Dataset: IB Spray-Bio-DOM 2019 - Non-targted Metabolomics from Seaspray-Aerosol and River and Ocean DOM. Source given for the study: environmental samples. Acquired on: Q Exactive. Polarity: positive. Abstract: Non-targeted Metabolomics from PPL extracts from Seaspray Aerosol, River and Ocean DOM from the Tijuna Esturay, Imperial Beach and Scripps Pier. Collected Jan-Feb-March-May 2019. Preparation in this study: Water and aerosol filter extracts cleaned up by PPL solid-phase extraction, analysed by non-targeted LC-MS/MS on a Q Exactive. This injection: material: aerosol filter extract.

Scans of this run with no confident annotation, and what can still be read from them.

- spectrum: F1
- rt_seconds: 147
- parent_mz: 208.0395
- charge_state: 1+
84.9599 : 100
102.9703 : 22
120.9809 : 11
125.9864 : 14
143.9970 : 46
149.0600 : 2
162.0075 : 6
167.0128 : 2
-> Reads as calcium adduct ion (CaC7H10N3O2+).

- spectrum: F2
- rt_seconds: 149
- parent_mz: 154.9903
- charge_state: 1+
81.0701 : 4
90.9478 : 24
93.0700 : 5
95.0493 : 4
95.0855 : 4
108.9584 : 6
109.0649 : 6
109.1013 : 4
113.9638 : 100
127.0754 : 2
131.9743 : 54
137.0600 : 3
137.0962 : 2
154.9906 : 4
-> Reads as iron adduct ion (FeC4H7N2O+).

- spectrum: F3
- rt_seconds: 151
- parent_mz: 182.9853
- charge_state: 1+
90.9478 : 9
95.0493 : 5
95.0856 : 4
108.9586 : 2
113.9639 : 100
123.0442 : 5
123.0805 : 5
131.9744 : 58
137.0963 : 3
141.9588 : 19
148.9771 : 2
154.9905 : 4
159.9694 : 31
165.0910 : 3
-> Reads as iron adduct ion (FeC5H7N2O2+). A better scan would help confirm this.

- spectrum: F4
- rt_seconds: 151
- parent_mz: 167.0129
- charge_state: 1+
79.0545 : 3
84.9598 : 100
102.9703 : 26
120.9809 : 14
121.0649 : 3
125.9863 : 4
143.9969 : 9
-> Likely inorganic or metal-containing ion.

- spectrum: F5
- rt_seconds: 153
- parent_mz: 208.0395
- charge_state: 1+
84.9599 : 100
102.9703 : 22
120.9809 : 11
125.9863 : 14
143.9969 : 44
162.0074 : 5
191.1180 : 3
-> Reads as calcium adduct ion (CaC7H10N3O2+).

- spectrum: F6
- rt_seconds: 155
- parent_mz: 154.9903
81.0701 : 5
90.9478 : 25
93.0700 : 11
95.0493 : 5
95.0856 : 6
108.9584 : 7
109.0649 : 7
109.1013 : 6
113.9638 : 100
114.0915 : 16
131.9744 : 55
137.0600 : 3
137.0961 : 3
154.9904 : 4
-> Reads as iron adduct ion (FeC4H7N2O+).

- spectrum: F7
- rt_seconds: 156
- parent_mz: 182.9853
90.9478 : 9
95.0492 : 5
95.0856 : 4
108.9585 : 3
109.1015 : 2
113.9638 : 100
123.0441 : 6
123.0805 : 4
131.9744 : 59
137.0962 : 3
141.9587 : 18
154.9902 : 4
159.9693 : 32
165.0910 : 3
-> Reads as iron adduct ion (FeC5H7N2O2+). A better scan would help confirm this.

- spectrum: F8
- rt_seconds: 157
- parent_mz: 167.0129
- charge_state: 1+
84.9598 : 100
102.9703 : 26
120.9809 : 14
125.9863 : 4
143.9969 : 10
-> Likely inorganic or metal-containing ion.

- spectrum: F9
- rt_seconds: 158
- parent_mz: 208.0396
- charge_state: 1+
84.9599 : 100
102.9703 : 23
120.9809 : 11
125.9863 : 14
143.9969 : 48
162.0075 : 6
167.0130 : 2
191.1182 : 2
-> Reads as calcium adduct ion (CaC7H10N3O2+).

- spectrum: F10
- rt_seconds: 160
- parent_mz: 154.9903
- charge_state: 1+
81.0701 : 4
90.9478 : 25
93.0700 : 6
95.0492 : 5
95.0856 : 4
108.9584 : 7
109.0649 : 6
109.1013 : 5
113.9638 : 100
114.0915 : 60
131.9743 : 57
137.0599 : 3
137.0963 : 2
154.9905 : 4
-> Reads as iron adduct ion (FeC4H7N2O+).

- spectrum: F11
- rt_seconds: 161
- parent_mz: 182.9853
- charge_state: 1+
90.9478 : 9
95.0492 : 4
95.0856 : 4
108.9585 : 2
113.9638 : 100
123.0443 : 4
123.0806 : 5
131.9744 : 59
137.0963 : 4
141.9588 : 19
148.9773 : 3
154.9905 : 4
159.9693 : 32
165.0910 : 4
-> Reads as iron adduct ion (FeC5H7N2O2+). A better scan would help confirm this.

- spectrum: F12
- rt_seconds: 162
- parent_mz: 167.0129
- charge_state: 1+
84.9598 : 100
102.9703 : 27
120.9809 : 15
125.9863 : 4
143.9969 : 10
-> Likely inorganic or metal-containing ion.

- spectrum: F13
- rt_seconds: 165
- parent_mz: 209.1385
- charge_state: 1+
84.9598 : 15
85.9631 : 2
89.0598 : 64 = C4H9O2+
102.9704 : 3
103.0754 : 100 = C5H11O2+ (piece *CCOCCOC)
121.0860 : 2
133.0860 : 20 = C6H13O3+ (C3H8O2 lost)
143.9970 : 5
145.0004 : 3
147.1017 : 7 = C7H15O3+ (piece *CCOCCOCCOC)
165.1125 : 3
209.1387 : 9 = C9H21O5+ precursor
-> [M+H]+ of C9H20O5, probably COCCOCCOCCOCCO. Class: Organooxygen compounds.
Ranked candidates for C9H20O5 [M+H]+: COCCOCCOCCOCCO, p=0.82; other, p=0.18

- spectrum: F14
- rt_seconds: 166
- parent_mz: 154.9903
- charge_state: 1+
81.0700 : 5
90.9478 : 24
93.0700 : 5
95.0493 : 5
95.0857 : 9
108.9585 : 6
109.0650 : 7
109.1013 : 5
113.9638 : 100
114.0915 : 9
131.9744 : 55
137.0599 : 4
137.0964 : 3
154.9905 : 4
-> Reads as iron adduct ion (FeC4H7N2O+).

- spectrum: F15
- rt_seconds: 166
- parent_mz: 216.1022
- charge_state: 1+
84.1061 : 1
92.9498 : 1
96.0447 : 3 = C5H6NO+
107.0491 : 1 = C7H7O+
109.0651 : 1 = C7H9O+
110.0601 : 2 = C6H8NO+
121.0645 : 1 = C8H9O+ (C5H5NO lost)
144.0810 : 2 = C10H10N+ (C3H4O2 lost)
151.9379 : 2
157.0264 : 10
177.0596 : 1
192.9490 : 1
201.0786 : 15 = C12H11NO2+•
216.1021 : 100 = C13H14NO2+ precursor
-> Ion C13H14NO2+, likely [M+H]+ of C13H13NO2; structure open.
Ranked candidates for C13H13NO2 [M+H]+: 6-dimethylamino-2-naphthoic acid, CN(C)c1ccc2cc(C(=O)O)ccc2c1, p=0.11; 7-ethyl-2,3-dihydro-[1,4]dioxino[2,3-h]quinoline, CCc1ccnc2c3c(ccc12)OCCO3, p=0.03; other, p=0.86
